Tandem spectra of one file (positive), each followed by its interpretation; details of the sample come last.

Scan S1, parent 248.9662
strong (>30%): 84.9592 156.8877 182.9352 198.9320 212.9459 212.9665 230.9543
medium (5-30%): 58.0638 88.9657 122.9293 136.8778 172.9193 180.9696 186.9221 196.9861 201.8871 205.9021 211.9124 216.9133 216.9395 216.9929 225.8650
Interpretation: Likely inorganic or metal-containing ion. This scan alone may not settle the call. RT 1120 s.

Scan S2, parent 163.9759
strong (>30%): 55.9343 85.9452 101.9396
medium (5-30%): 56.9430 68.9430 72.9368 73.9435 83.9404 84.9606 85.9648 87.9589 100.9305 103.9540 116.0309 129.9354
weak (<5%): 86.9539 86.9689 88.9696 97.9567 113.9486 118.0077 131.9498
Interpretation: Likely inorganic or metal-containing ion. RT 1122 s.

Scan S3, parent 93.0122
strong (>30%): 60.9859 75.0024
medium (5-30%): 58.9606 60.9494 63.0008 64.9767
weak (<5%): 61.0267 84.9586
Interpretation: Losses from the precursor: H2O to 75.0024, CH4O to 60.9859. No formula scored well. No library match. RT 1122 s.

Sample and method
Organism: Mus musculus
MS platform: 6545 Q-TOF LC/MS
This injection: health: ARDS model; extract: chloroform-methanol-water (1:3:1); treatment: sham (no EV treatment); material: bronchoalveolar lavage fluid; latitude and longitude as deposited: 40.00 N, 83.02 W
Dataset: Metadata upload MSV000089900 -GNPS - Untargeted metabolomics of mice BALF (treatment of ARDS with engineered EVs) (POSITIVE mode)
